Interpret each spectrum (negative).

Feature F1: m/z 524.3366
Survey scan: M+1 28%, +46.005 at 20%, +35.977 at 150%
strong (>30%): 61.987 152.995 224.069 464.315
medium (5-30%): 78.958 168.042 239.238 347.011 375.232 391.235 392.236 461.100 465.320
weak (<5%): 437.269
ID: Ion formula C25H51NO8P-; adduct and structure open. A better scan would help confirm this. Estimated probability 0.95. RT 13.6 min. CE 30.
Fragment ions: 391.235: C23H36O3P- | 239.238: C16H31O- | 152.995: C3H6O5P- | 78.958: O3P-

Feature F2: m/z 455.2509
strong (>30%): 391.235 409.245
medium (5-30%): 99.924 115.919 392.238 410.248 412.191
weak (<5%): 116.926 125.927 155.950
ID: Precursor loses CH2O2 to 409.245, CH2O2 + H2O to 391.235. No formula scored well. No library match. The spectrum may be mixed. RT 13.6 min. CE 30.

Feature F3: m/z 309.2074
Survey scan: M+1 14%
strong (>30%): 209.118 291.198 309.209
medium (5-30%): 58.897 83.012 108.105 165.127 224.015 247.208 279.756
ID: Ion formula C18H29O4-; adduct and structure open. A better scan would help confirm this. RT 13.6 min. CE 30.

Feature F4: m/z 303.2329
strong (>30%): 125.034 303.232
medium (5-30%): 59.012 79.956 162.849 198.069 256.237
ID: Best ion formula, uncertain: C20H31O2-. May be an in-source fragment. The spectrum may be mixed. RT 13.6 min. CE 30.

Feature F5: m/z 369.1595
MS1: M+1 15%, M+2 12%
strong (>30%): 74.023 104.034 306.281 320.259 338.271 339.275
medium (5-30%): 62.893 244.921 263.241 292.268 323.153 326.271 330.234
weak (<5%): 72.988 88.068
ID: Precursor loses CH2O2 to 323.153. Small ions: 104.034 C3H6NO3-, 74.023 C2H4NO2-. No formula scored well. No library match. RT 13.6 min. CE 30.

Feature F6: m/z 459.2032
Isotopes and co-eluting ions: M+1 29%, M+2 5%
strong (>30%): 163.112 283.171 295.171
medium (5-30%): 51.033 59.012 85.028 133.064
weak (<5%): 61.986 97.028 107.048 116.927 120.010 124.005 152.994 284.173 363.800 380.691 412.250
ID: Precursor loses C6H8O6 to 283.171. Small ions: 59.012 C2H3O2-. No formula scored well. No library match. RT 13.6 min. CE 30.

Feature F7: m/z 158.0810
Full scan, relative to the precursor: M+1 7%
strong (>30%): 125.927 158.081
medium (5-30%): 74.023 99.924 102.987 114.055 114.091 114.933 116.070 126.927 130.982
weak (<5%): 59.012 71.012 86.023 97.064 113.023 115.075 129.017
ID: Best ion formula, uncertain: C7H12NO3-. RT 13.6 min. CE 30.

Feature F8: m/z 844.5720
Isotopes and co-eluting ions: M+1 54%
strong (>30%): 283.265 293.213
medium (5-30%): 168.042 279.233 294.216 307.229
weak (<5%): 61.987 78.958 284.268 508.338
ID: Ion C45H83NO11P-, likely [M+HCOO]- of C44H82NO9P; structure open. Estimated probability 0.82. RT 13.6 min. CE 30.
Fragment ions: 283.265: C18H35O2- | 279.233: C18H31O2-

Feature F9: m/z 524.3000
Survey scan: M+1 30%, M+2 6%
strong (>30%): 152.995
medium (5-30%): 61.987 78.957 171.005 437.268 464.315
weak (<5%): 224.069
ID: Likely the lipid LPS 18:0 (C24H48NO9P, [M-H]-). Estimated probability 0.84. RT 13.7 min. CE 30.
Fragment ions: 152.995: C3H6O5P- | 78.957: O3P-

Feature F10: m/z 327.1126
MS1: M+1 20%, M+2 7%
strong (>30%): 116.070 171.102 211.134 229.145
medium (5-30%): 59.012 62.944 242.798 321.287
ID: Small ions: 116.070 C5H10NO2-, 59.012 C2H3O2-. Formula candidates: C13H19N4O4S- 0.21. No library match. RT 13.7 min. CE 30.

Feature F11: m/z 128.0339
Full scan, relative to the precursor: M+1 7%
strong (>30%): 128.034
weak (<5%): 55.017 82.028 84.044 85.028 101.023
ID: Best ion formula, uncertain: C5H6NO3-. A better scan would help confirm this. Estimated probability 0.88. RT 13.7 min. CE 30.
Fragment ions: 128.034: C5H6NO3- (precursor) | 101.023: C4H5O3- (HCN lost) | 85.028: C4H5O2- (HNCO lost) | 84.044: C4H6NO- (CO2 lost) | 82.028: C4H4NO- (CH2O2 lost) | 55.017: C3H3O- (C2H3NO2 lost)

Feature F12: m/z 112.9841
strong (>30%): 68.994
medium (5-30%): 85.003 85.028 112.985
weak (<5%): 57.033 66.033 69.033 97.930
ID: [M-H]- of C2HF3O2, probably Trifluoroacetic acid, O=C(O)C(F)(F)F. Likely class: Carboxylic acids and derivatives. A better scan would help confirm this. Estimated probability 0.77. RT 13.7 min. CE 30.
Fragment ions: 112.985: C2F3O2- (precursor) | 68.994: CF3- (CO2 lost)
Structure candidates for C2HF3O2 [M-H]-, most likely first: Trifluoroacetic acid, O=C(O)C(F)(F)F, p=0.77 | not listed, p=0.23

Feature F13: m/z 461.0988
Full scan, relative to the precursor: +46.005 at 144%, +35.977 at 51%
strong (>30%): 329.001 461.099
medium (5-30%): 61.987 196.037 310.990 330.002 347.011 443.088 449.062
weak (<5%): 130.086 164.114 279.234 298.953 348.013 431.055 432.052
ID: Precursor loses H2O to 443.088. Formula candidates: C21H21N2O8S- 0.13. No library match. RT 13.7 min. CE 30.

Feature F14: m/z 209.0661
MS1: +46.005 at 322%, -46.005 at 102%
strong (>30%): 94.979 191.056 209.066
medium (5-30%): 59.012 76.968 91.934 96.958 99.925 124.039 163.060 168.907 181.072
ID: Best ion formula, uncertain: C7H13O7-. A better scan would help confirm this. RT 13.7 min. CE 30.

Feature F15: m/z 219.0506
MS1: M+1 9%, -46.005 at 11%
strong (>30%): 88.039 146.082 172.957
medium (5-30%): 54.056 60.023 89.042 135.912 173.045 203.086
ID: Precursor loses CH2O2 to 173.045. Small ions: 88.039 C3H6NO2-. No formula scored well. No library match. RT 13.7 min. CE 30.

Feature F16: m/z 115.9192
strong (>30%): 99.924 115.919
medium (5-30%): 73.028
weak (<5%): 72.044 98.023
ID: Likely inorganic or metal-containing ion. Estimated probability 0.80. RT 13.7 min. CE 30.

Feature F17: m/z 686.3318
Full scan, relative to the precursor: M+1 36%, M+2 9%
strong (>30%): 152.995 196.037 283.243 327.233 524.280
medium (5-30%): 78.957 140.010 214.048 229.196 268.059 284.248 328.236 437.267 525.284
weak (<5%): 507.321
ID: Best ion formula, uncertain: C33H53NO12P-. Estimated probability 0.69. RT 13.7 min. CE 30.
Fragment ions: 507.321: C29H48O5P- | 327.233: C22H31O2- | 283.243: C21H31- | 229.196: C17H25- | 152.995: C3H6O5P- | 140.010: C2H7NO4P- | 78.957: O3P-
Structure candidates for C33H54NO12P [M-H]-, most likely first: CCC=CCC=CCC=CCC=CCC=CCC=CCCC(=O)OCC(O)COP(=O)(O)OCCNCC1(O)OCC(O)C(O)C1O, p=0.32 | CCC=CCC=CCC=CCC=CCC=CCC=CCCC(=O)OC(CO)COP(=O)(O)OCCNCC1(O)OCC(O)C(O)C1O, p=0.27 | not listed, p=0.41

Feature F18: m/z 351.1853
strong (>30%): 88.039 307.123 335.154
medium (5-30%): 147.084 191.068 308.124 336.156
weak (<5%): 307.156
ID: Small ions: 88.039 C3H6NO2-. Formula candidates: C17H27N4O2S- 0.11. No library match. RT 13.7 min. CE 30.

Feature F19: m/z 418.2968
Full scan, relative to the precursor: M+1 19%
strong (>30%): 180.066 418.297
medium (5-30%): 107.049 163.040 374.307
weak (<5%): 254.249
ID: [M-H]- of C25H41NO4; probably Tyr-C16:0, CCCCCCCCCCCCCCCC(=O)NC(Cc1ccc(O)cc1)C(=O)O or a near isomer. Estimated probability 0.83. RT 13.7 min. CE 30.
Fragment ions: 418.297: C25H40NO4- (precursor) | 374.307: C24H40NO2- (CO2 lost) | 254.249: C16H32NO- | 180.066: C9H10NO3- | 163.040: C9H7O3- | 107.049: C7H7O-
Structure candidates for C25H41NO4 [M-H]-, most likely first: Tyr-C16:0, CCCCCCCCCCCCCCCC(=O)NC(Cc1ccc(O)cc1)C(=O)O, p=0.83 | not listed, p=0.17

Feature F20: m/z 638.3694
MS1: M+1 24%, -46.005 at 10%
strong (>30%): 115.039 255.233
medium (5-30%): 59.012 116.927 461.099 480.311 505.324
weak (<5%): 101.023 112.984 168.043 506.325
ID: Best ion formula, uncertain: C30H57NO11P-. Likely class: Glycerophospholipids. Estimated probability 0.82. RT 13.7 min. CE 30.
Fragment ions: 505.324: C26H50O7P- | 255.233: C16H31O2- | 115.039: C5H7O3- | 59.012: C2H3O2-

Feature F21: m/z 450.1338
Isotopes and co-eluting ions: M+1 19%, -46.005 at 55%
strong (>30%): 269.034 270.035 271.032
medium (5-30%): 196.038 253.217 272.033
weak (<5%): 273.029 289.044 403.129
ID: Formula candidates: C16H24N3O12- 0.66; C21H25NO8P- 0.18. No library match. RT 13.7 min. CE 30.

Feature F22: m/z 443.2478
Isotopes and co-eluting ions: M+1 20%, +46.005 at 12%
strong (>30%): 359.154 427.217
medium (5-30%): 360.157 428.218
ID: Formula candidates: C19H39O11- 0.68. If C19H39O11-: main product ions: 427.217 C18H35O11-, 359.154 C13H27O11-. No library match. RT 13.7 min. CE 30.

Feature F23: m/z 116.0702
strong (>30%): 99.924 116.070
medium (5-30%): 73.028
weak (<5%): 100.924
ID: Ion formula C5H10NO2-; adduct and structure open. The spectrum may be mixed. RT 13.7 min. CE 30.

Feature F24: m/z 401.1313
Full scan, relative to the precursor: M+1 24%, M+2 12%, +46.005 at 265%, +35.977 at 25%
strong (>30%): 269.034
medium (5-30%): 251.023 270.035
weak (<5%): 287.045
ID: Formula candidates: C17H26N2O5PS- 0.14. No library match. RT 13.7 min. CE 30.

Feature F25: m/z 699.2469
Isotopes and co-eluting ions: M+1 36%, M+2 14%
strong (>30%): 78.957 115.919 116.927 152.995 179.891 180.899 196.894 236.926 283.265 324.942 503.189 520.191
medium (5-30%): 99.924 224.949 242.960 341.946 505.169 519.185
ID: Precursor loses C6H12O6 to 519.185. No formula scored well. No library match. RT 13.7 min. CE 30.

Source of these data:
Organism: Mus musculus
MS platform: Thermo Q Exactive Orbitrap
Sample metadata: treatment: unilateral ischemia-reperfusion (UIR); method: negative mode; strain: C57BL/6; material: kidney; time: day 21 after surgery; surgery: UIR
Data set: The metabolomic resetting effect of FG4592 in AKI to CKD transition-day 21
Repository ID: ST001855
